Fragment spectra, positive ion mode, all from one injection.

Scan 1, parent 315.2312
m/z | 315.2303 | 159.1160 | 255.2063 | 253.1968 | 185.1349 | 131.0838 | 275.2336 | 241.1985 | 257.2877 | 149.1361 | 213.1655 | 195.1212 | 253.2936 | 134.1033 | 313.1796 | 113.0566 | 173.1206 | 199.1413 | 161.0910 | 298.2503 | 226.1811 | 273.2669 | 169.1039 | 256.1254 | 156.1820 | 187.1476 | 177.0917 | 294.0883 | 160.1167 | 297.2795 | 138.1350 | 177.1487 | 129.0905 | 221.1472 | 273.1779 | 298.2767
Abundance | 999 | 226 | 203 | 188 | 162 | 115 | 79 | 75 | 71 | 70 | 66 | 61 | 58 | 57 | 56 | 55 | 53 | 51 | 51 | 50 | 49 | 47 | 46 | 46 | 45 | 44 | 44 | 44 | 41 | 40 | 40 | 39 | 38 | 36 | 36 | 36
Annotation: Likely formula C21H30O2 ([M+H]+, ion C21H31O2+). RT 444 s.

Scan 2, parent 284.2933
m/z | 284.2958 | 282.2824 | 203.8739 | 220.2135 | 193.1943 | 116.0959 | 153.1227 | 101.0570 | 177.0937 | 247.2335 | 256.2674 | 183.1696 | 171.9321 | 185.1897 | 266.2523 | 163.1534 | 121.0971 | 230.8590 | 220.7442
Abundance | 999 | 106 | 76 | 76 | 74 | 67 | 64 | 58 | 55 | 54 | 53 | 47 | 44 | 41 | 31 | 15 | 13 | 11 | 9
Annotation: Ion formula probably C18H38NO+. A better scan would help confirm this. RT 449 s.

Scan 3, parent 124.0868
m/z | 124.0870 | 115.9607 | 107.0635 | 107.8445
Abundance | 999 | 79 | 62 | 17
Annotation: Likely formula C6H9N3 ([M+H]+, ion C6H10N3+). RT 448 s.

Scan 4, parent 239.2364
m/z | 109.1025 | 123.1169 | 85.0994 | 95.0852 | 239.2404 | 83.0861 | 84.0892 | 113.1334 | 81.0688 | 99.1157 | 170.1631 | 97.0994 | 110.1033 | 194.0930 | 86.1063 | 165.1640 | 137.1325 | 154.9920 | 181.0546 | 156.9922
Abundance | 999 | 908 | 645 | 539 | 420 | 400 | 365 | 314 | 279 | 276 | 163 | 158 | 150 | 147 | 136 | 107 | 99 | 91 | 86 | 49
label | - | C9H15+ | - | C7H11+ | - | C6H11+ | - | C8H17+ | C6H9+ | C7H15+ | - | - | - | - | - | C12H21+ loss of C4H10O | C10H17+ | - | - | -
Annotation: Likely formula C16H32O2 ([M+H-H2O]+, ion C16H31O+). A better scan would help confirm this. RT 450 s.
Structure candidates for C16H32O2 [M+H-H2O]+, most likely first: Palmitic acid, CCCCCCCCCCCCCCCC(=O)O, p=30%; 1-hydroxyhexadecan-4-one, CCCCCCCCCCCCC(=O)CCCO, p=4%; none of these, p=66%

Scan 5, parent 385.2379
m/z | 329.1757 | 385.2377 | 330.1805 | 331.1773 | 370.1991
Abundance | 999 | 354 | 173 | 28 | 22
label | C20H25O4+ loss of C4H8 | C24H33O4+ precursor | - | - | -
Annotation: Ion formula probably C24H33O4+. A better scan would help confirm this. RT 452 s.

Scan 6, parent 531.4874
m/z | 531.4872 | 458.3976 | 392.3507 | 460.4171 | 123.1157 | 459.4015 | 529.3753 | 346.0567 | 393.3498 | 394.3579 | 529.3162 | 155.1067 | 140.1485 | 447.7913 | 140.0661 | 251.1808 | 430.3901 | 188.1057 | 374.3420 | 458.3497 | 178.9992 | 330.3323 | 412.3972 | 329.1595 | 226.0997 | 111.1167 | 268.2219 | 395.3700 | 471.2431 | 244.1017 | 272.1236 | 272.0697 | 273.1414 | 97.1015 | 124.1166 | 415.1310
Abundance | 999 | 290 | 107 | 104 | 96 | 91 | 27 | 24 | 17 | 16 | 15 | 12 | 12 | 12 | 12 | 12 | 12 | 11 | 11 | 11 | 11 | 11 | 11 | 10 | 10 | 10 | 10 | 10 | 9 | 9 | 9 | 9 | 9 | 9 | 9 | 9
label | C34H63N2O2+ precursor | C30H52NO2+ loss of C4H11N | C25H46NO2+ | C30H54NO2+ loss of C4H9N | C9H15+ | - | - | - | C24H45N2O2+ | - | - | C9H15O2+ | - | - | - | C19H23+ | - | - | - | - | - | - | - | - | - | - | - | - | - | - | - | - | - | - | - | -
Annotation: Ion formula probably C34H63N2O2+. A better scan would help confirm this. RT 450 s.

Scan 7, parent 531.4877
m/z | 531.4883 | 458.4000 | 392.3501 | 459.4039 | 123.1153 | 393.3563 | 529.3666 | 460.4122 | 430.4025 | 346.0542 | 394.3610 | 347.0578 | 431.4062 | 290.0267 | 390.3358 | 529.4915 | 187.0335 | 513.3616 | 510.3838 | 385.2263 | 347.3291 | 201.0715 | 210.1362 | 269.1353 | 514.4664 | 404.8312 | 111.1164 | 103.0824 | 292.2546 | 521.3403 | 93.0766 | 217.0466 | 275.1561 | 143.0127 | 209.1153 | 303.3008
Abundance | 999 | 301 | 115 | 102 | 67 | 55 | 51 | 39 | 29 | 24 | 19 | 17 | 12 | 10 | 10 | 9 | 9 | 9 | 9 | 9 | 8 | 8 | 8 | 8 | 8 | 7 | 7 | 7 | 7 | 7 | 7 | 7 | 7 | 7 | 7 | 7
label | C34H63N2O2+ precursor | C30H52NO2+ loss of C4H11N | C25H46NO2+ | - | - | - | - | C30H54NO2+ loss of C4H9N | C29H52NO+ | - | - | - | - | - | - | - | - | - | - | - | - | - | - | - | - | - | - | - | - | - | - | - | - | - | - | -
Annotation: Ion formula probably C34H63N2O2+. A better scan would help confirm this. RT 452 s.

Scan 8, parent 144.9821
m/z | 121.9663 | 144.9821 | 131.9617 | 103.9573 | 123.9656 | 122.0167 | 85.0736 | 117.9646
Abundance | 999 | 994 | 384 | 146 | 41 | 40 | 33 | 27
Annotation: Likely inorganic or metal-containing ion. RT 456 s.

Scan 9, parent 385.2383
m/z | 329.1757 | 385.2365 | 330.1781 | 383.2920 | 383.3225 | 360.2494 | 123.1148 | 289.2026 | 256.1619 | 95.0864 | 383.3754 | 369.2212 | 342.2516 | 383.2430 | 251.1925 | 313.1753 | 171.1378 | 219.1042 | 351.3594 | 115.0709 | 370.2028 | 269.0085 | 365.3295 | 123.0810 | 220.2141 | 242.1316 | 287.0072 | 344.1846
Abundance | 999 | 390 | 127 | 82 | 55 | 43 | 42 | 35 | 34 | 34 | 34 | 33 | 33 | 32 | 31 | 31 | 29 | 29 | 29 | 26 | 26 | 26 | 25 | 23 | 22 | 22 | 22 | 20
label | C20H25O4+ loss of C4H8 | C24H33O4+ precursor | - | - | - | - | - | - | - | - | - | - | - | - | - | - | - | - | - | - | - | - | - | - | - | - | - | -
Annotation: Ion formula probably C24H33O4+. A better scan would help confirm this. RT 453 s.

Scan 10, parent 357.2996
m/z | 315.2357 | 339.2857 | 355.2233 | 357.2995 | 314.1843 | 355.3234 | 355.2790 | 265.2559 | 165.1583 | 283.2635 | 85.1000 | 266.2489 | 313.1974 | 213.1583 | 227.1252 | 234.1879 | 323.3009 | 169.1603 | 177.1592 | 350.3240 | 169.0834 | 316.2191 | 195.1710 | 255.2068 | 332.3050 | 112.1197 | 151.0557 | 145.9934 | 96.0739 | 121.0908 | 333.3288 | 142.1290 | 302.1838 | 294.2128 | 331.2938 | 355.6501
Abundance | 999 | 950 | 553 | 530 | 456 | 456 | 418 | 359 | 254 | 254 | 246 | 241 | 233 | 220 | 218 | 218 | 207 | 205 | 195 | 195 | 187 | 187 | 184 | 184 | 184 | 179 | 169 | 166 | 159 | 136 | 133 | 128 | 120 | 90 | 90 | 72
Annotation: Ion formula probably C21H41O4+. Some main peaks are unassigned, so the spectrum may be mixed. RT 443 s.

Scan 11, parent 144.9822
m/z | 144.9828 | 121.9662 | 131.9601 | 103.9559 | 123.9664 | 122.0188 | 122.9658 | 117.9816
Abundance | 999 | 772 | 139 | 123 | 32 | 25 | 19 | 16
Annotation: Ion formula probably C2H7ClO3P+. A better scan would help confirm this. Some main peaks are unassigned, so the spectrum may be mixed. RT 458 s.

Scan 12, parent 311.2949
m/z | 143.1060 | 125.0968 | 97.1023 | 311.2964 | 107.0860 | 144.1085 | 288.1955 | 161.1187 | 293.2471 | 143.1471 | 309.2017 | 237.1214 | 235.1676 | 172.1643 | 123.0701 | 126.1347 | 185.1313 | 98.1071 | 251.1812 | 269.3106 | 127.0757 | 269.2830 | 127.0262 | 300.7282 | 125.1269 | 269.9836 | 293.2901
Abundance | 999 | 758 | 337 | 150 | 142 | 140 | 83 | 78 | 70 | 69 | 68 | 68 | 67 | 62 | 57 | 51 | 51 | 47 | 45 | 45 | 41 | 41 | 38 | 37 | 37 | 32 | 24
label | C8H15O2+ | C8H13O+ | - | C20H39O2+ precursor | C8H11+ | - | - | - | - | - | - | - | - | - | - | - | - | - | - | - | C7H11O2+ | C18H37O+ loss of C2H2O | - | - | - | - | -
Annotation: Likely formula C20H38O2 ([M+H]+, ion C20H39O2+). A better scan would help confirm this. RT 455 s.

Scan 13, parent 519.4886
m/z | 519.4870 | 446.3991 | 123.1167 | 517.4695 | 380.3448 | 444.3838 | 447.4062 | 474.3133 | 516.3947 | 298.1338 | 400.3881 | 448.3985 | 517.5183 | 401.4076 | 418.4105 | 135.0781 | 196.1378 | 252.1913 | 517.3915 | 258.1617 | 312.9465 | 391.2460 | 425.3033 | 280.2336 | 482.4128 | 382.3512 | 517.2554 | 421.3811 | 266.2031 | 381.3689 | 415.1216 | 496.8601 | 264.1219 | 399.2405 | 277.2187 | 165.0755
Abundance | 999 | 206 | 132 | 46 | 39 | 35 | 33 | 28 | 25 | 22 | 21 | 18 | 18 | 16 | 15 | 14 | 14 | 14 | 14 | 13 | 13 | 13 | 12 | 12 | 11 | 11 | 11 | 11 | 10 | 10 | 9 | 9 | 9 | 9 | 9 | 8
label | C33H63N2O2+ precursor | C29H52NO2+ loss of C4H11N | C9H15+ | - | - | - | C29H53NO2+• | - | - | - | - | - | - | C24H53N2O2+ | - | - | - | - | - | - | - | - | - | - | - | - | - | C26H49N2O2+ loss of C7H14 | - | - | - | - | - | - | - | -
Annotation: Likely formula C33H62N2O2 ([M+H]+, ion C33H63N2O2+). A better scan would help confirm this. RT 457 s.
Structure candidates for C33H62N2O2 [M+H]+, most likely first: CCCCCCCCCCCCCCCCCCCCC1CC(=O)N(C2CC(C)(C)NC(C)(C)C2)C1=O (in silico), p=13%; none of these, p=87%

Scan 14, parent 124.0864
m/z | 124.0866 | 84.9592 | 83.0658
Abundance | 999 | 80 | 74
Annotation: Ion formula probably C6H10N3+. A better scan would help confirm this. RT 458 s.

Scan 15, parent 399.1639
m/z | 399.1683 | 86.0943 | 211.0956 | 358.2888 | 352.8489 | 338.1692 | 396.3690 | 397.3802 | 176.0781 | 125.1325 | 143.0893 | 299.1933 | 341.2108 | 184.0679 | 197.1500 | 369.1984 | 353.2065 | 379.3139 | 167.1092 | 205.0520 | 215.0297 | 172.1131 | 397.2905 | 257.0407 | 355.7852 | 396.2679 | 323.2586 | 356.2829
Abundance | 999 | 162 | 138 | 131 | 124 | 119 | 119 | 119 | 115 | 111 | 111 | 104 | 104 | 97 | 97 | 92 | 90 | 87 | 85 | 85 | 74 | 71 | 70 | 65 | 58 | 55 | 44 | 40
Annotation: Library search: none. No confident formula. By mass alone: 172.1131 C12H14N+, 125.1325 C9H17+. RT 447 s.

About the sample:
Source: Homo sapiens
MS platform: maXis
Sample metadata: dentition stage: Mixed; extract: methanol-water (4:1); material: saliva; clinical group: severe dental caries; method: C18 reverse phase, ESI positive, maXis
Data set: Children Saliva
MassIVE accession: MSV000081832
